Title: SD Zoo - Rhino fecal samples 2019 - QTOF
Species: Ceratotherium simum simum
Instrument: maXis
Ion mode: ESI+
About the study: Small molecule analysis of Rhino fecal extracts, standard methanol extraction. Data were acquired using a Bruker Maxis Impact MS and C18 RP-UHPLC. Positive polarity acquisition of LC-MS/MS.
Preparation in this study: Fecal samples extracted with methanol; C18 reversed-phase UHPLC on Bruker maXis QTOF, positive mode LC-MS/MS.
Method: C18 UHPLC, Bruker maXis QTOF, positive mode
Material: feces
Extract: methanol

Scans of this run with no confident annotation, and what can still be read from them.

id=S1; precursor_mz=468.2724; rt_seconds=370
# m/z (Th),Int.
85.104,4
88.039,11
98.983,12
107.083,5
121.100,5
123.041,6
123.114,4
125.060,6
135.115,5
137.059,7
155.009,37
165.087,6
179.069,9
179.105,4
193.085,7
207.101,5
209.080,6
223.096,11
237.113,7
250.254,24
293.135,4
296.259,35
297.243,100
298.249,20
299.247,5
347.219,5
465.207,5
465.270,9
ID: A weak lead: LPS O-15:1, C21H42NO8P, [M+H]+.
Assigned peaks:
- 297.243 C18H33O3+
- 296.259 C18H34NO2+
- 250.254 C17H32N+
- 207.101 C12H15O3+
- 155.009 C3H8O5P+
- 125.060 C7H9O2+
- 121.100 C9H13+
- 98.983 H4O4P+
- 88.039 C3H6NO2+

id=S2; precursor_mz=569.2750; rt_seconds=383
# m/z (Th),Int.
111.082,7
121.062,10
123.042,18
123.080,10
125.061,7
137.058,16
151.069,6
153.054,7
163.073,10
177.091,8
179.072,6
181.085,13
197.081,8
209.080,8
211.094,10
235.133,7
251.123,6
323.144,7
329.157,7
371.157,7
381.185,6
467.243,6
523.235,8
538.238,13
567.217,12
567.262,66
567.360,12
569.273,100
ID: Ion formula probably C33H37N4O5+. A better scan would help confirm this.
Candidates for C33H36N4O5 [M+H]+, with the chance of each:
- C=CC1C2=Cc3[nH]c(c(CCC(=O)O)c3C)C=c3[nH]c(c(C)c3CCC(=O)O)=Cc3[nH]c(c(=CO)c3C)=CC(=C1C)N2 15%
- C=Cc1c2[nH]c(c1C)C=C1NC(Cc3[nH]c(c(CCC(=O)O)c3C)C=c3[nH]c(c(C)c3CCC(=O)O)=C2)C(C)=C1C=O 6%
- CCC1(C)C(=O)c2cc3[nH]c(cc4nc(c5c6[nH]c(cc1n2)c(C)c6C(=O)C5)C(CCC(=O)OC)C4C)c(C)c3CO 3%
- C=Cc1c2[nH]c(c1C)C=c1[nH]c(c(CCC(=O)O)c1C)=Cc1[nH]c(c(C)c1CCC(=O)O)C=c1[nH]c(c(C)c1CO)=C2 3%
- C=CC1=C(C)C2NC1=Cc1[nH]c(c(CCC(=O)O)c1C)C=c1[nH]c(c(C)c1CCC(=O)O)=Cc1[nH]c(c(C=C)c1C)O2 3%
- not listed 70%
Assigned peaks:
- 569.273 C33H37N4O5+ precursor
- 538.238 C32H32N3O5+
- 523.235 C31H31N4O4+
- 467.243 C29H31N4O2+
- 381.185 C27H25O2+
- 323.144 C24H19O+
- 177.091 C11H13O2+
- 123.080 C8H11O+
- 121.062 C3H9N2O3+

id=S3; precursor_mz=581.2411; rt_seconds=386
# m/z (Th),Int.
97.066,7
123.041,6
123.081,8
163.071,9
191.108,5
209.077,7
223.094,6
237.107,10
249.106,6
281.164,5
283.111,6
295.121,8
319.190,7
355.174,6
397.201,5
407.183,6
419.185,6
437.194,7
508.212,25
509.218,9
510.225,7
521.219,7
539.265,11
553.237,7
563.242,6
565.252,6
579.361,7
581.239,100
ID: Ion formula probably C33H33N4O6+. A better scan would help confirm this.
Candidates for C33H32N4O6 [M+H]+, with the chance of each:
- CCC1=C(C)c2cc3nc(cc4[nH]c(c5c6[nH]c(cc1n2)c(C)c6OC(=O)C5=O)C(CCC(=O)O)C4C)C(C)=C3C1CO1 (in silico) 7%
- CCC1=C(C)c2cc3nc(cc4[nH]c(c5c6[nH]c(cc1n2)c(C)c6C(=O)OC5=O)C(CCC(=O)O)C4C)C(C)=C3C(C)=O 4%
- C=CC1=C(C)c2nc1cc1nc(cc3[nH]c(cc4[nH]c(c(C)c4CCC(=O)O)c2C(=O)O)c(C(=O)O)c3C)C(CC)=C1C 3%
- not listed 86%
Assigned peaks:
- 581.239 C33H33N4O6+ precursor
- 521.219 C31H29N4O4+
- 510.225 C32H32NO5+
- 508.212 C32H30NO5+
- 283.111 C21H15O+
- 281.164 C18H21N2O+
- 191.108 C12H15O2+
- 163.071 C5H11N2O4+
- 123.081 C8H11O+
- 97.066 C6H9O+

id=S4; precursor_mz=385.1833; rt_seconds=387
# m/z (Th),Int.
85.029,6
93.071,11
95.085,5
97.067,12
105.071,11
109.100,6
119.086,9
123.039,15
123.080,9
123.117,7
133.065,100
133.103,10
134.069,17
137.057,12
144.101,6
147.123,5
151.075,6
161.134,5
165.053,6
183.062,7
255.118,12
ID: Small ions: 161.134 C12H17+, 123.117 C9H15+, 119.086 C9H11+, 105.071 C8H9+, 93.071 C7H9+, 85.029 C4H5O2+.

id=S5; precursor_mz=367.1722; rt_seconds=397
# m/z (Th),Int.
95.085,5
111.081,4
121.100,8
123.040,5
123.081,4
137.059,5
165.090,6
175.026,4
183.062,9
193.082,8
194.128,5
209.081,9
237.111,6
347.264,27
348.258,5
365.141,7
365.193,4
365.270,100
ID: Ion formula probably C17H28NaO7+. The call may need more than this one scan. Some main peaks are unassigned, so the spectrum may be mixed.

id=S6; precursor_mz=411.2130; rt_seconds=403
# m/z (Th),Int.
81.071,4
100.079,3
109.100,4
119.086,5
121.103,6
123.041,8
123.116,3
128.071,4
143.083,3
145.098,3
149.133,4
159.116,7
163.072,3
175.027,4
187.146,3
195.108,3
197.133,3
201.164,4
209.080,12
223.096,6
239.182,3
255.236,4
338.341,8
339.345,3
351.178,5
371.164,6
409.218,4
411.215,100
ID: Small ions: 149.133 C11H17+, 128.071 C6H10NO2+, 119.086 C9H11+, 81.071 C6H9+.

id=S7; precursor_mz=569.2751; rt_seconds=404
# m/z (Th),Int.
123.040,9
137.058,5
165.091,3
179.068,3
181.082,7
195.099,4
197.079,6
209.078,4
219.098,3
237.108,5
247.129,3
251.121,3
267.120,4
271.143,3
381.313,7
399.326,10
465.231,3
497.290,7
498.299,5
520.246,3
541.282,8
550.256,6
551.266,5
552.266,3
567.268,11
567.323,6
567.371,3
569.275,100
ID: Neutral losses: H2O to 551.266, CO to 541.282.

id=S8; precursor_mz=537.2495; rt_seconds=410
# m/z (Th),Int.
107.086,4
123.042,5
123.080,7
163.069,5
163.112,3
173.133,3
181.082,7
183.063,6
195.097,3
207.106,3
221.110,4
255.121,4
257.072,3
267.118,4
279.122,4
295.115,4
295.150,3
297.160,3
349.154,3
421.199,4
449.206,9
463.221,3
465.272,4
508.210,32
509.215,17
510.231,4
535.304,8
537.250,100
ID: Small ions: 173.133 C13H17+, 107.086 C8H11+.

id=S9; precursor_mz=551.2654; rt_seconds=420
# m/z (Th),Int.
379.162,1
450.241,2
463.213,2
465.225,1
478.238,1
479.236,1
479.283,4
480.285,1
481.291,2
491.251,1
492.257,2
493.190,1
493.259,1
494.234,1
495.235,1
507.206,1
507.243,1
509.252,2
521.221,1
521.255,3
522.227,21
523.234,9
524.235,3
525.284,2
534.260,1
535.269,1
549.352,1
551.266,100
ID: Ion C33H35N4O4+, likely [M+H]+ of C33H34N4O4; structure open.
Candidates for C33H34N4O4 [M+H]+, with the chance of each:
- CCCC1=C(C)c2cc3nc(cc4[nH]c(cc5[nH]c6c(c1n2)C(=O)OC(=O)c6c5C)C(CC)C4C)C(C(C)=O)=C3C 20%
- CCC1=C(C)C2=NC1=CC1=NC3=C(C(=O)OC(=O)C3=C1C)C1=NC(=CC3=NC(=C2)C(CC)=C3C)C(C)C1CCCO (in silico) 5%
- not listed 75%
Assigned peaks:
- 551.266 C33H35N4O4+ precursor
- 523.234 C31H31N4O4+
- 521.255 C32H33N4O3+
- 521.221 C31H29N4O4+
- 509.252 C31H33N4O3+
- 507.243 C31H31N4O3+
- 507.206 C30H27N4O4+
- 494.234 C32H32NO4+
- 493.190 C29H25N4O4+
- 479.283 C31H35N4O+
- 479.236 C31H31N2O3+
- 478.238 C32H32NO3+
- 463.213 C29H27N4O2+

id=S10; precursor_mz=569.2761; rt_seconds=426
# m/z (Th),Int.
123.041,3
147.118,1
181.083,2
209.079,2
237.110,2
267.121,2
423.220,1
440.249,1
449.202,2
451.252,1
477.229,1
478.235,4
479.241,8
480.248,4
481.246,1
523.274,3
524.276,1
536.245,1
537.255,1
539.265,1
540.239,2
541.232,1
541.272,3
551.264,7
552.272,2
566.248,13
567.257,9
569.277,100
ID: Ion formula probably C33H37N4O5+. A better scan would help confirm this.
Assigned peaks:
- 569.277 C33H37N4O5+ precursor
- 551.264 C33H35N4O4+
- 539.265 C32H35N4O4+
- 523.274 C32H35N4O3+
- 480.248 C27H34N3O5+
- 477.229 C30H29N4O2+
- 423.220 C27H27N4O+
- 147.118 C11H15+

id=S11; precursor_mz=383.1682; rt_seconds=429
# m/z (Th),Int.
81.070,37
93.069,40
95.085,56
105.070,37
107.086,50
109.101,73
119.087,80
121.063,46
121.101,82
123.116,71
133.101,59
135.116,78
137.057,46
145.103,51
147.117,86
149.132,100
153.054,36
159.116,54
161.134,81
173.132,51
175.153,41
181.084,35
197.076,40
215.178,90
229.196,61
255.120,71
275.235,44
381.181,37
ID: Small ions: 147.117 C11H15+, 145.103 C11H13+, 107.086 C8H11+, 105.070 C8H9+, 95.085 C7H11+, 81.070 C6H9+.

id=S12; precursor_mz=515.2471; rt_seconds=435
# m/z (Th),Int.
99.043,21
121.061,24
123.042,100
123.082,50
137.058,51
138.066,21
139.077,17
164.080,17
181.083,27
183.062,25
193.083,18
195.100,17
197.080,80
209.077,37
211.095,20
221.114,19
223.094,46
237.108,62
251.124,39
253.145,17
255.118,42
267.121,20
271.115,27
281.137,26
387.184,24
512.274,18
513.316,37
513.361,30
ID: Ion formula probably C23H40NaO11+. A better scan would help confirm this.
Assigned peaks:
- 387.184 C15H31O11+
- 271.115 C11H20NaO6+
- 253.145 C14H21O4+
- 251.124 C12H20NaO4+
- 221.114 C11H18NaO3+
- 211.095 C9H16NaO4+
- 99.043 C5H7O2+

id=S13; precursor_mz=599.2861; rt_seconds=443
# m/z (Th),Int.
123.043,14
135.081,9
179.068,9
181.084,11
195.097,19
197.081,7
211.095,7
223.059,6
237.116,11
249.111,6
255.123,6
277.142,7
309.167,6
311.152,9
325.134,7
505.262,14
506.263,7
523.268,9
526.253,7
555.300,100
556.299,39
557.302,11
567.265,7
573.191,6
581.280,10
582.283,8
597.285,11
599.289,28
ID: Ion formula probably C34H39N4O6+.
Assigned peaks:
- 581.280 C34H37N4O5+
- 555.300 C33H39N4O4+
- 523.268 C32H35N4O3+
- 325.134 C22H17N2O+
- 223.059 C11H11O5+
- 135.081 C9H11O+

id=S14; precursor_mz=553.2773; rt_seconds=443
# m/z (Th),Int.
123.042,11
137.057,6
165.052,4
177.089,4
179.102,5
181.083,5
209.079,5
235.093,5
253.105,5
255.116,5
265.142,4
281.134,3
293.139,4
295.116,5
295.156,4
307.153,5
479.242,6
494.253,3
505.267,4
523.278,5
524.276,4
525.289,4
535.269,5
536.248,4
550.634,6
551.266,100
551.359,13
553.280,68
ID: Ion formula probably C30H42NaO8+.

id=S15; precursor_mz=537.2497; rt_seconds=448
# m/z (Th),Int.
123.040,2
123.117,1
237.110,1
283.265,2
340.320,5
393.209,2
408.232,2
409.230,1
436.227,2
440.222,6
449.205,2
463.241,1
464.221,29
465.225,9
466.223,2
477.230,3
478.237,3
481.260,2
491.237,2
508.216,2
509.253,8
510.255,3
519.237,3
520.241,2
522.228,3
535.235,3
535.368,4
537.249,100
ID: Ion C32H33N4O4+, likely [M+H]+ of C32H32N4O4; structure open.
Candidates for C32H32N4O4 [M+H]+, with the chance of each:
- C=Cc1c(C)c2cc3nc(cc4[nH]c(cc5nc(cc1[nH]2)C(C)=C5CC)c(C)c4C(=O)O)C(CCC(=O)O)=C3C 10%
- CCC1=C(C)C2=CC3=NC(=CC4=NC(=CC5=NC(=CC1=N2)C(C)=C5)C(C)=C4CCC(=O)O)C(CCC(=O)O)=C3C 6%
- not listed 84%
Assigned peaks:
- 537.249 C32H33N4O4+ precursor
- 519.237 C32H31N4O3+
- 509.253 C31H33N4O3+
- 481.260 C30H33N4O2+
- 477.230 C30H29N4O2+
- 464.221 C31H30NO3+
- 463.241 C31H31N2O2+
- 440.222 C29H30NO3+
- 409.230 C28H29N2O+
- 408.232 C29H30NO+
- 123.117 C9H15+

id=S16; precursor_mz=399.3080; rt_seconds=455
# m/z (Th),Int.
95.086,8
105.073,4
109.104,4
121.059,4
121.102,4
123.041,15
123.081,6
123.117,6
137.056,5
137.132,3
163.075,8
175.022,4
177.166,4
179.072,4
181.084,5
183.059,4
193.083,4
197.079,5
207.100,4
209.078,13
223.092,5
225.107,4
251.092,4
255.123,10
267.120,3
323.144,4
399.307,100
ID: Small ions: 137.132 C10H17+, 123.117 C9H15+, 123.081 C8H11O+, 121.102 C9H13+, 95.086 C7H11+.

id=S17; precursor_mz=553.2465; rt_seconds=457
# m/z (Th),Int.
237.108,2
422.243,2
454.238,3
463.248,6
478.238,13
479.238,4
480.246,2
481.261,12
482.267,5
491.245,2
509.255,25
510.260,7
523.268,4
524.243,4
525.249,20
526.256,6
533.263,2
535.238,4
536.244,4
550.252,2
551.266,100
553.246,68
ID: Ion formula probably C32H33N4O5+. A better scan would help confirm this.

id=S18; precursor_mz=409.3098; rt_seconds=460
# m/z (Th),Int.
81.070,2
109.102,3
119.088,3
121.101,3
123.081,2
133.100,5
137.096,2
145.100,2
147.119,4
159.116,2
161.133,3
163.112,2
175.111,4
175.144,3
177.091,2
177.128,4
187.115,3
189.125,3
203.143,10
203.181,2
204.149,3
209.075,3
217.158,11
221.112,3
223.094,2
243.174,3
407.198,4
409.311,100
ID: Ion formula probably C28H41O2+.
Candidates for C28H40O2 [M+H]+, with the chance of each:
- CC1CC(=O)CC2(C)C1CCC1(C)C2CC=C2C3=C(CCC(C)(C)C3=O)CCC21C 14%
- not listed 86%
Assigned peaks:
- 409.311 C28H41O2+ precursor
- 243.174 C17H23O+
- 217.158 C15H21O+
- 203.143 C14H19O+
- 177.128 C12H17O+
- 177.091 C11H13O2+
- 175.111 C12H15O+
- 163.112 C11H15O+
- 161.133 C12H17+
- 159.116 C12H15+
- 137.096 C9H13O+
- 133.100 C10H13+
- 123.081 C8H11O+
- 121.101 C9H13+
- 109.102 C8H13+
- 81.070 C6H9+

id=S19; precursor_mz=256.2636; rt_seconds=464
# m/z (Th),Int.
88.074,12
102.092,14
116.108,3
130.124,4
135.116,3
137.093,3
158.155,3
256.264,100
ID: [M+H]+ of C16H33NO; probably amylamine-C11:0, CCCCCCCCCCC(=O)NCCCCC or a near isomer.
Assigned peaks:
- 256.264 C16H34NO+ precursor
- 158.155 C9H20NO+
- 135.116 C10H15+
- 130.124 C7H16NO+
- 116.108 C6H14NO+
- 102.092 C5H12NO+
- 88.074 C4H10NO+
